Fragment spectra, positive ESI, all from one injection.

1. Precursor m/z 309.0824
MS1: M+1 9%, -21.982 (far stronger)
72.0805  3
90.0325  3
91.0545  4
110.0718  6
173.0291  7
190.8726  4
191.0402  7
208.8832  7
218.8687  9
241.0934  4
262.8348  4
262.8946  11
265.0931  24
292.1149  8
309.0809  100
Neutral losses: CO2 to 265.0931. Low-mass fragments fit 91.0545 C7H7+, 72.0805 C4H10N+. Commonly read as 91.0545 (benzyl or tropylium), though other structures fit. No formula scored well. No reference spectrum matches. tR 342 s. Collision energy 32.

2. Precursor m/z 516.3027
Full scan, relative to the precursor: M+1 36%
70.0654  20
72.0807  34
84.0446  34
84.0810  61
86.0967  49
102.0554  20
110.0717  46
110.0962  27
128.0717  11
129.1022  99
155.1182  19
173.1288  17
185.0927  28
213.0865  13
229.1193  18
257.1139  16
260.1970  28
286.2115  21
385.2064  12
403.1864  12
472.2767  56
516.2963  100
Low-mass fragments fit 173.1288 C8H17N2O2+, 155.1182 C8H15N2O+, 129.1022 C6H13N2O+, 110.0962 C7H12N+, 110.0717 C5H8N3+, 102.0554 C4H8NO2+, 86.0967 C5H12N+, 84.0810 C5H10N+, 84.0446 C4H6NO+, 72.0807 C4H10N+, 70.0654 C4H8N+. Commonly read as 110.0717 (histidine immonium), 86.0967 (leucine or isoleucine immonium), 84.0810 (lysine or pipecolate immonium), though other structures fit. Formula candidates: C23H42N5O8+ 0.34. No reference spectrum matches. tR 330 s. Collision energy 32.

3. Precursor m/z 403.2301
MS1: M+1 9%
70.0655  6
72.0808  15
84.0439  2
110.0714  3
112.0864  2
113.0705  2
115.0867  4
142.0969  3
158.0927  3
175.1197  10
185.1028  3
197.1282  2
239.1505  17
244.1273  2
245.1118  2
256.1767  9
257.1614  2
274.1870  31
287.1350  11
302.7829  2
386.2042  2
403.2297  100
[M+H]+ of C16H30N6O6; a weak lead is Val-Arg-Glu, CC(C)C(N)C(=O)NC(CCCN=C(N)N)C(=O)NC(CCC(=O)O)C(=O)O or something close to it. tR 339 s. Collision energy 32.
Peak assignments: 70.0655 = C4H8N+ | 72.0808 = C4H10N+ | 84.0439 = C4H6NO+ | 110.0714 = C5H8N3+ | 112.0864 = C5H10N3+ | 113.0705 = C5H9N2O+ | 115.0867 = C5H11N2O+ | 142.0969 = C6H12N3O+ | 158.0927 = C6H12N3O2+ | 175.1197 = C6H15N4O2+ | 185.1028 = C7H13N4O2+ | 197.1282 = C10H17N2O2+ | 239.1505 = C11H19N4O2+ | 256.1767 = C11H22N5O2+ | 257.1614 = C11H21N4O3+ | 274.1870 = C11H24N5O3+ | 287.1350 = C11H19N4O5+ | 386.2042 = C16H28N5O6+ | 403.2297 = C16H31N6O6+ precursor
Structure candidates for C16H30N6O6 [M+H]+, most likely first: Val-Arg-Glu, CC(C)C(N)C(=O)NC(CCCN=C(N)N)C(=O)NC(CCC(=O)O)C(=O)O 0.22 | none of these 0.78

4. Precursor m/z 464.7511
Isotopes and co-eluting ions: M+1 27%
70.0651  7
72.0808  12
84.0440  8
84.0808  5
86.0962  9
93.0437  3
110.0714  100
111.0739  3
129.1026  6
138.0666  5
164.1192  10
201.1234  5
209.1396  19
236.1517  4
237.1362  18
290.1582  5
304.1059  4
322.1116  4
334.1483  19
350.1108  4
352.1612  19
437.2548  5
Low-mass fragments fit 138.0666 C6H8N3O+, 129.1026 C6H13N2O+, 110.0714 C5H8N3+, 86.0962 C5H12N+, 84.0808 C5H10N+, 84.0440 C4H6NO+, 72.0808 C4H10N+, 70.0651 C4H8N+. Commonly read as 110.0714 (histidine immonium), though other structures fit. No formula scored well. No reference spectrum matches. tR 335 s. Collision energy 32.

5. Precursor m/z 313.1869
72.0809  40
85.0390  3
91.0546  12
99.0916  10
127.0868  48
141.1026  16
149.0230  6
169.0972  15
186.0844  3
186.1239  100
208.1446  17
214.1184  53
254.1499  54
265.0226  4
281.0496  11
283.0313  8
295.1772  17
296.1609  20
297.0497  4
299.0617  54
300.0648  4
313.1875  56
Neutral losses: NH3 to 296.1609, H2O to 295.1772. Low-mass fragments fit 169.0972 C8H13N2O2+, 141.1026 C7H13N2O+, 127.0868 C6H11N2O+, 99.0916 C5H11N2+, 91.0546 C7H7+, 72.0809 C4H10N+. No formula scored well. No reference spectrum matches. tR 334 s. Collision energy 32.

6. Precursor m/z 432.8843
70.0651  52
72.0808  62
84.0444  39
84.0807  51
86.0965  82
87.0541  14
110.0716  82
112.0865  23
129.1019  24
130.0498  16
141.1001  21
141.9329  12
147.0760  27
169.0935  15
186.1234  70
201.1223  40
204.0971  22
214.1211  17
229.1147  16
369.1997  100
Low-mass fragments fit 147.0760 C5H11N2O3+, 130.0498 C5H8NO3+, 112.0865 C5H10N3+, 110.0716 C5H8N3+, 86.0965 C5H12N+, 84.0807 C5H10N+, 84.0444 C4H6NO+, 72.0808 C4H10N+, 70.0651 C4H8N+. Commonly read as 110.0716 (histidine immonium), 86.0965 (leucine or isoleucine immonium), 84.0807 (lysine or pipecolate immonium), though other structures fit. No formula scored well. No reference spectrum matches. The spectrum may be mixed. tR 336 s. Collision energy 32.

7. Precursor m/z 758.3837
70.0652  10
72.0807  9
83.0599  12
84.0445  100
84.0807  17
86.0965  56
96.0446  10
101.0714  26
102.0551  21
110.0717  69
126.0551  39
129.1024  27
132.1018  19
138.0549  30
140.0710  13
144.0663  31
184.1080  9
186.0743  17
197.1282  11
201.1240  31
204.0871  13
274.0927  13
Low-mass fragments fit 140.0710 C7H10NO2+, 138.0549 C7H8NO2+, 132.1018 C6H14NO2+, 129.1024 C6H13N2O+, 126.0551 C6H8NO2+, 110.0717 C5H8N3+, 102.0551 C4H8NO2+, 101.0714 C4H9N2O+, 96.0446 C5H6NO+, 86.0965 C5H12N+, 84.0807 C5H10N+, 84.0445 C4H6NO+, 83.0599 C4H7N2+, 72.0807 C4H10N+, 70.0652 C4H8N+. Commonly read as 110.0717 (histidine immonium), 86.0965 (leucine or isoleucine immonium), 84.0807 (lysine or pipecolate immonium), though other structures fit. No formula scored well. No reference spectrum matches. The spectrum may be mixed. tR 336 s. Collision energy 32.

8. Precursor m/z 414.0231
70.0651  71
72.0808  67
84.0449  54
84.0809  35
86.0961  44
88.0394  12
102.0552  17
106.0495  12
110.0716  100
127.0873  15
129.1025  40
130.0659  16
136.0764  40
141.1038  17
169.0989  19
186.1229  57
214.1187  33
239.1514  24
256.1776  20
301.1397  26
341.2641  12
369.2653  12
Low-mass fragments fit 136.0764 C8H10NO+, 129.1025 C6H13N2O+, 127.0873 C6H11N2O+, 110.0716 C5H8N3+, 106.0495 C3H8NO3+, 102.0552 C4H8NO2+, 88.0394 C3H6NO2+, 86.0961 C5H12N+, 84.0809 C5H10N+, 84.0449 C4H6NO+, 72.0808 C4H10N+, 70.0651 C4H8N+. Commonly read as 136.0764 (tyrosine immonium), 110.0716 (histidine immonium), 86.0961 (leucine or isoleucine immonium), though other structures fit. No formula scored well. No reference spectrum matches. tR 334 s. Collision energy 32.

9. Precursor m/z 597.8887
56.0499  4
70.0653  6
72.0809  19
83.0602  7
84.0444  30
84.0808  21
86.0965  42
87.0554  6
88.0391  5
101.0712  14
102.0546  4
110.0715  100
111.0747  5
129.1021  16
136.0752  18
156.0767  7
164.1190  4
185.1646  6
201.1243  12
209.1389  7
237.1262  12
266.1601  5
Low-mass fragments fit 156.0767 C6H10N3O2+, 129.1021 C6H13N2O+, 110.0715 C5H8N3+, 101.0712 C4H9N2O+, 88.0391 C3H6NO2+, 87.0554 C3H7N2O+, 86.0965 C5H12N+, 84.0808 C5H10N+, 84.0444 C4H6NO+, 83.0602 C4H7N2+, 72.0809 C4H10N+, 70.0653 C4H8N+. Commonly read as 110.0715 (histidine immonium), 86.0965 (leucine or isoleucine immonium), 84.0808 (lysine or pipecolate immonium), though other structures fit. No formula scored well. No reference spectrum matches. tR 345 s. Collision energy 32.

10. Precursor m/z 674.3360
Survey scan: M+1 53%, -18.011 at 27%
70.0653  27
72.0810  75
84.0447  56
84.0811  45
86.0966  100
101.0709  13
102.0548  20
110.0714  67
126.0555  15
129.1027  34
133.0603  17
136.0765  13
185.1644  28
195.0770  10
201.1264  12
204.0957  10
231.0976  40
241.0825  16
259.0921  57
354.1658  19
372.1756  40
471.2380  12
Low-mass fragments fit 129.1027 C6H13N2O+, 126.0555 C6H8NO2+, 110.0714 C5H8N3+, 102.0548 C4H8NO2+, 101.0709 C4H9N2O+, 86.0966 C5H12N+, 84.0811 C5H10N+, 84.0447 C4H6NO+, 72.0810 C4H10N+, 70.0653 C4H8N+. Commonly read as 110.0714 (histidine immonium), 86.0966 (leucine or isoleucine immonium), 84.0811 (lysine or pipecolate immonium), though other structures fit. Formula candidates: C28H48N7O12+ 0.09. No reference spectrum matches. tR 339 s. Collision energy 32.

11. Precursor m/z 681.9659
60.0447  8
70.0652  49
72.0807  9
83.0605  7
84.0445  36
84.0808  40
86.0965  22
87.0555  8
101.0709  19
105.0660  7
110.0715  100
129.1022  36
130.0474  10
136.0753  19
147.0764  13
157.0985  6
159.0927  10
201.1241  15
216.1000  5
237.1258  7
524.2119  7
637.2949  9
Low-mass fragments fit 147.0764 C5H11N2O3+, 129.1022 C6H13N2O+, 110.0715 C5H8N3+, 105.0660 C3H9N2O2+, 101.0709 C4H9N2O+, 87.0555 C3H7N2O+, 86.0965 C5H12N+, 84.0808 C5H10N+, 84.0445 C4H6NO+, 83.0605 C4H7N2+, 72.0807 C4H10N+, 70.0652 C4H8N+, 60.0447 C2H6NO+. Commonly read as 110.0715 (histidine immonium), 86.0965 (leucine or isoleucine immonium), 84.0808 (lysine or pipecolate immonium), though other structures fit. No formula scored well. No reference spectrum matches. The spectrum may be mixed. tR 329 s. Collision energy 32.

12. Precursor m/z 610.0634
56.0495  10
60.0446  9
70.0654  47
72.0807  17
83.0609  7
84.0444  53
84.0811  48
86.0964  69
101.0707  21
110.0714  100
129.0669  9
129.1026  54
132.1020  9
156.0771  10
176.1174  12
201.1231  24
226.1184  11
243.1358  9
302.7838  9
Low-mass fragments fit 156.0771 C6H10N3O2+, 132.1020 C6H14NO2+, 129.1026 C6H13N2O+, 110.0714 C5H8N3+, 101.0707 C4H9N2O+, 86.0964 C5H12N+, 84.0811 C5H10N+, 84.0444 C4H6NO+, 83.0609 C4H7N2+, 72.0807 C4H10N+, 70.0654 C4H8N+, 60.0446 C2H6NO+, 56.0495 C3H6N+. Commonly read as 110.0714 (histidine immonium), 86.0964 (leucine or isoleucine immonium), 84.0811 (lysine or pipecolate immonium), though other structures fit. Formula candidates: C19H20N3O20+ 0.17. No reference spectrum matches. The spectrum may be mixed. tR 346 s. Collision energy 32.

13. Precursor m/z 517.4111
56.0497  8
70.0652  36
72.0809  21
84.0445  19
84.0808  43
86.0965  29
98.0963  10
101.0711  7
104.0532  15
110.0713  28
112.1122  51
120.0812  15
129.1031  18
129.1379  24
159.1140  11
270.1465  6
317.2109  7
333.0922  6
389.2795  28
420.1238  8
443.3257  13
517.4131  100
Low-mass fragments fit 120.0812 C8H10N+, 112.1122 C7H14N+, 110.0713 C5H8N3+, 101.0711 C4H9N2O+, 98.0963 C6H12N+, 86.0965 C5H12N+, 84.0808 C5H10N+, 84.0445 C4H6NO+, 72.0809 C4H10N+, 70.0652 C4H8N+, 56.0497 C3H6N+. Commonly read as 120.0812 (phenylalanine immonium), 110.0713 (histidine immonium), 86.0965 (leucine or isoleucine immonium), though other structures fit. Formula candidates: C30H53N4O3+ 0.11. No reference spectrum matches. The spectrum may be mixed. tR 338 s. Collision energy 32.

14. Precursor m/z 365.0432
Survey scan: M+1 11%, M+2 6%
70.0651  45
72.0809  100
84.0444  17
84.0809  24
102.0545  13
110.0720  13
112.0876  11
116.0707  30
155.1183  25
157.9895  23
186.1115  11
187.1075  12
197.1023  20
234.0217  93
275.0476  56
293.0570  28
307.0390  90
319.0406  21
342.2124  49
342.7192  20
Low-mass fragments fit 155.1183 C8H15N2O+, 116.0707 C5H10NO2+, 102.0545 C4H8NO2+, 84.0809 C5H10N+, 84.0444 C4H6NO+, 72.0809 C4H10N+, 70.0651 C4H8N+. Commonly read as 84.0809 (lysine or pipecolate immonium), 84.0444 (glutamate or glutamine fragment), 70.0651 (proline immonium), though other structures fit. No formula scored well. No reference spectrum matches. tR 342 s. Collision energy 32.

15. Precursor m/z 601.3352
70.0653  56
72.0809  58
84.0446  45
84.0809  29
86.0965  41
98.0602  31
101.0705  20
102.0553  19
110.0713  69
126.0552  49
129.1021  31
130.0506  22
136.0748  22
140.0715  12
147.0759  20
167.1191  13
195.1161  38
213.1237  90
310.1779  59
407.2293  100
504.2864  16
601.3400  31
[M+H]+ of C30H44N6O7; a weak lead is O=C(O)C1CCCN1C(=O)C1CCCN1C(=O)C1CCCN1C(=O)C1CCCN1C(=O)C1CCCN1C(=O)C1CCCN1 or something close to it. A better scan would help confirm this. The spectrum may be mixed. tR 329 s. Collision energy 32.
Peak assignments: 70.0653 = C4H8N+ | 72.0809 = C4H10N+ | 84.0446 = C4H6NO+ | 84.0809 = C5H10N+ | 86.0965 = C5H12N+ | 98.0602 = C5H8NO+ | 101.0705 = C4H9N2O+ | 102.0553 = C4H8NO2+ | 110.0713 = C5H8N3+ | 126.0552 = C6H8NO2+ | 129.1021 = C6H13N2O+ | 130.0506 = C5H8NO3+ | 136.0748 = C6H8N4+• | 140.0715 = C7H10NO2+ | 147.0759 = C5H11N2O3+ | 195.1161 = C15H15+ | 213.1237 = C10H17N2O3+ | 407.2293 = C20H31N4O5+ | 504.2864 = C28H36N6O3+• | 601.3400 = C30H45N6O7+ precursor
Structure candidates for C30H44N6O7 [M+H]+, most likely first: O=C(O)C1CCCN1C(=O)C1CCCN1C(=O)C1CCCN1C(=O)C1CCCN1C(=O)C1CCCN1C(=O)C1CCCN1 0.70 | none of these 0.30

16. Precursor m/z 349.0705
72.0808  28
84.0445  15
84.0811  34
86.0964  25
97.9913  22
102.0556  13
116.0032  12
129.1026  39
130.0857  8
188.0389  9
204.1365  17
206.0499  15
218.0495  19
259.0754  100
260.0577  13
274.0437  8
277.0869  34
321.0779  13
Low-mass fragments fit 129.1026 C6H13N2O+, 102.0556 C4H8NO2+, 86.0964 C5H12N+, 84.0811 C5H10N+, 84.0445 C4H6NO+, 72.0808 C4H10N+. Commonly read as 86.0964 (leucine or isoleucine immonium), 84.0811 (lysine or pipecolate immonium), 84.0445 (glutamate or glutamine fragment), though other structures fit. No formula scored well. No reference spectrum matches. The spectrum may be mixed. tR 342 s. Collision energy 32.

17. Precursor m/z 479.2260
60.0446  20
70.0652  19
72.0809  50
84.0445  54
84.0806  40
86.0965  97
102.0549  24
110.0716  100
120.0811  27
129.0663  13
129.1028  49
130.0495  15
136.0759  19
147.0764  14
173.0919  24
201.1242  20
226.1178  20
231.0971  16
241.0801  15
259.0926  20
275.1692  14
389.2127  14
Low-mass fragments fit 173.0919 C7H13N2O3+, 147.0764 C5H11N2O3+, 136.0759 C8H10NO+, 130.0495 C5H8NO3+, 129.1028 C6H13N2O+, 129.0663 C5H9N2O2+, 120.0811 C8H10N+, 110.0716 C5H8N3+, 102.0549 C4H8NO2+, 86.0965 C5H12N+, 84.0806 C5H10N+, 84.0445 C4H6NO+, 72.0809 C4H10N+, 70.0652 C4H8N+, 60.0446 C2H6NO+. Commonly read as 136.0759 (tyrosine immonium), 120.0811 (phenylalanine immonium), 110.0716 (histidine immonium), though other structures fit. Formula candidates: C24H32N4NaO5+ 0.10. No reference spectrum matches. The spectrum may be mixed. tR 329 s. Collision energy 32.

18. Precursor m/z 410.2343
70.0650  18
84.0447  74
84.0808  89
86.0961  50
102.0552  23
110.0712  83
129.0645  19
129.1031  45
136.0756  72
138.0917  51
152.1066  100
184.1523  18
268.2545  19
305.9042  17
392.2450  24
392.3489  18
Low-mass fragments fit 138.0917 C8H12NO+, 136.0756 C8H10NO+, 110.0712 C5H8N3+, 102.0552 C4H8NO2+, 86.0961 C5H12N+, 84.0808 C5H10N+, 84.0447 C4H6NO+, 70.0650 C4H8N+. Commonly read as 136.0756 (tyrosine immonium), 110.0712 (histidine immonium), 86.0961 (leucine or isoleucine immonium), though other structures fit. No formula scored well. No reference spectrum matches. tR 341 s. Collision energy 32.

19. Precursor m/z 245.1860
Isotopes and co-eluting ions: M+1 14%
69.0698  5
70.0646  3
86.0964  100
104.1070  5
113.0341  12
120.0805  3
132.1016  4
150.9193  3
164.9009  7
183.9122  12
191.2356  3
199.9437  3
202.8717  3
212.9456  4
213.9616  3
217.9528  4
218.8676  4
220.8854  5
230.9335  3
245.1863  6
Likely formula C12H24N2O3 ([M+H]+, ion C12H25N2O3+). A better scan would help confirm this. tR 337 s. Collision energy 32.
Peak assignments: 69.0698 = C5H9+ | 86.0964 = C5H12N+ | 104.1070 = C5H14NO+ | 113.0341 = C4H5N2O2+ | 132.1016 = C6H14NO2+ | 245.1863 = C12H25N2O3+ precursor
Structure candidates for C12H24N2O3 [M+H]+, most likely first: Leucylleucine, CC(C)CC(N)C(=O)NC(CC(C)C)C(=O)O 0.25 | H-Leu-Ile-OH, CCC(C)C(NC(=O)C(N)CC(C)C)C(=O)O 0.06 | none of these 0.69

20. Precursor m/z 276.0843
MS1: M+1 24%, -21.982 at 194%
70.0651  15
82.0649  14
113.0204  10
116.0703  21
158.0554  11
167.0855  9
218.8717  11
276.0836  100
Likely N-Lactoyl-tyrosine (N-Lac-Tyr), CC(O)C(=O)NC(Cc1ccc(O)cc1)C(=O)O (C12H15NO5, [M+Na]+). This ion alone may not settle the call. tR 340 s. Collision energy 32.
Peak assignments: 70.0651 = C4H8N+ | 82.0649 = C5H8N+ | 113.0204 = C3H6NaO3+ | 116.0703 = C5H10NO2+ | 276.0836 = C12H15NNaO5+ precursor

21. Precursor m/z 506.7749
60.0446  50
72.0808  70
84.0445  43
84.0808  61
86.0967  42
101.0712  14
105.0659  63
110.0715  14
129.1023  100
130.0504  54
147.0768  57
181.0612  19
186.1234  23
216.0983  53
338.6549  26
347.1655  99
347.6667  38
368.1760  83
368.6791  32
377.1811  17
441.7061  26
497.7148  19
Low-mass fragments fit 147.0768 C5H11N2O3+, 130.0504 C5H8NO3+, 129.1023 C6H13N2O+, 110.0715 C5H8N3+, 105.0659 C3H9N2O2+, 101.0712 C4H9N2O+, 86.0967 C5H12N+, 84.0808 C5H10N+, 84.0445 C4H6NO+, 72.0808 C4H10N+, 60.0446 C2H6NO+. Commonly read as 86.0967 (leucine or isoleucine immonium), 84.0808 (lysine or pipecolate immonium), 84.0445 (glutamate or glutamine fragment), though other structures fit. No formula scored well. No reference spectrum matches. tR 332 s. Collision energy 32.

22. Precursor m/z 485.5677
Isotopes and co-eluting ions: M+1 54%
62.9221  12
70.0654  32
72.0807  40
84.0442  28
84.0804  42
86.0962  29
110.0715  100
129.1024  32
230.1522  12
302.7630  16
Low-mass fragments fit 129.1024 C6H13N2O+, 110.0715 C5H8N3+, 86.0962 C5H12N+, 84.0804 C5H10N+, 84.0442 C4H6NO+, 72.0807 C4H10N+, 70.0654 C4H8N+. Commonly read as 110.0715 (histidine immonium), 86.0962 (leucine or isoleucine immonium), 84.0804 (lysine or pipecolate immonium), though other structures fit. No formula scored well. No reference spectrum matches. tR 335 s. Collision energy 32.

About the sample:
Instrument: Thermo Q Exactive HF-X Orbitrap
Study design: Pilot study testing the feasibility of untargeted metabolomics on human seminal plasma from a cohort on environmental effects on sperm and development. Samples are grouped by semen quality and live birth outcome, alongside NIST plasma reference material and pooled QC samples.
Run type: pooled QC
Run details: material: Seminal plasma; chromatography: Reversed phase; Acquity UPLC HSS T3 C18 (100 x 2.1mm, 1.8um)
Dataset: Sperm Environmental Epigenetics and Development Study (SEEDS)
